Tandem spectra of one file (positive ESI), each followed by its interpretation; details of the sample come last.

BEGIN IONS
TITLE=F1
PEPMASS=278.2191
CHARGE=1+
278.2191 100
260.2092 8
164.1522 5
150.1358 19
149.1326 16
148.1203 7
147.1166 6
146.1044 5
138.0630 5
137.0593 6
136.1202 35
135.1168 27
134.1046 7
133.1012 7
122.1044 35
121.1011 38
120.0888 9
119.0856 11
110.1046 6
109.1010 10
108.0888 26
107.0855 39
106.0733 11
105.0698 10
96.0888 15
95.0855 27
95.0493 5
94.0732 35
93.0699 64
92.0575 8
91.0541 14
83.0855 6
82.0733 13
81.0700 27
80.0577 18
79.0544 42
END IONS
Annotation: Ion formula C18H29O2+; adduct and structure open. Likely class: Fatty Acyls. The selected precursor is its M+1 isotope peak. Estimated probability 0.98. Elutes at 702 s.

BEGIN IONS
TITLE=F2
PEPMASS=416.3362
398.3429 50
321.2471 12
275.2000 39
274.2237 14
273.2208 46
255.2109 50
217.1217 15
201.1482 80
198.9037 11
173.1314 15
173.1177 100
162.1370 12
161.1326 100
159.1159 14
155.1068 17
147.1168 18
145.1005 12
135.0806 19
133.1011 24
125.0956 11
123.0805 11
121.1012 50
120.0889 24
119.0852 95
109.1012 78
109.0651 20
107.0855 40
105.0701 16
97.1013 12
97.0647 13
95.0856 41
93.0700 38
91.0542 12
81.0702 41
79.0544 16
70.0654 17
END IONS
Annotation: Best ion formula, uncertain: C23H46NO5+. The call may need more than this one scan. Estimated probability 0.62. Elutes at 701 s.
Peak formulas, by exact mass: 79.0544 C6H7+; 81.0702 C6H9+; 91.0542 C7H7+; 93.0700 C7H9+; 95.0856 C7H11+; 97.0647 C6H9O+; 97.1013 C7H13+; 105.0701 C8H9+; 107.0855 C8H11+; 109.0651 C7H9O+; 109.1012 C8H13+; 119.0852 C9H11+; 121.1012 C9H13+; 123.0805 C8H11O+; 125.0956 C8H13O+; 133.1011 C10H13+; 135.0806 C9H11O+; 145.1005 C11H13+; 147.1168 C11H15+; 155.1068 C9H15O2+; 159.1159 C12H15+; 161.1326 C12H17+; 173.1177 C9H17O3+; 201.1482 C11H21O3+; 217.1217 C14H17O2+ loss of C9H29NO3

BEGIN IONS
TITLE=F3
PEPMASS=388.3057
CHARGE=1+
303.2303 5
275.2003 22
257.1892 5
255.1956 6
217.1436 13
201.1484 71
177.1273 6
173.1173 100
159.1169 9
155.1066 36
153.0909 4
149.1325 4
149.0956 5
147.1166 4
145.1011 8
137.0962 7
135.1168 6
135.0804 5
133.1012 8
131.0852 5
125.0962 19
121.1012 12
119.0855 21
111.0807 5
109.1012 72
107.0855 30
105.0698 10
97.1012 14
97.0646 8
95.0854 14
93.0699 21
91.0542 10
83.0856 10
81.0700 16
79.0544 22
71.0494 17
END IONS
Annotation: Likely formula C21H38O5 ([M+NH4]+, ion C21H42NO5+). Estimated probability 0.81. Elutes at 701 s.
Peak formulas, by exact mass: 71.0494 C4H7O+; 79.0544 C6H7+; 81.0700 C6H9+; 83.0856 C6H11+; 91.0542 C7H7+; 93.0699 C7H9+; 95.0854 C7H11+; 97.0646 C6H9O+; 97.1012 C7H13+; 105.0698 C8H9+; 107.0855 C8H11+; 109.1012 C8H13+; 111.0807 C7H11O+; 119.0855 C9H11+; 121.1012 C9H13+; 125.0962 C8H13O+; 131.0852 C10H11+; 133.1012 C10H13+; 135.0804 C9H11O+; 135.1168 C10H15+; 137.0962 C9H13O+; 145.1011 C11H13+; 147.1166 C11H15+; 149.0956 C10H13O+; 155.1066 C9H15O2+; 159.1169 C12H15+; 173.1173 C9H17O3+; 177.1273 C12H17O+; 201.1484 C11H21O3+ loss of C10H21NO2; 217.1436 C11H21O4+ loss of C10H21NO; 255.1956 C15H27O3+ loss of C6H15NO2; 257.1892 C18H25O+ loss of C3H17NO4; 275.2003 C18H27O2+ loss of C3H15NO3

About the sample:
Source: Solanum lycopersicum
Instrument: Q Exactive
Preparation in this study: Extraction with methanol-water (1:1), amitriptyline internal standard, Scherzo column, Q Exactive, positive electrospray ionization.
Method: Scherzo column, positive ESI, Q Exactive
Material: Seedling
Extract: methanol-water (1:1)
Time: 24h
Data set: Tomato Endophyte Positive Mode
MassIVE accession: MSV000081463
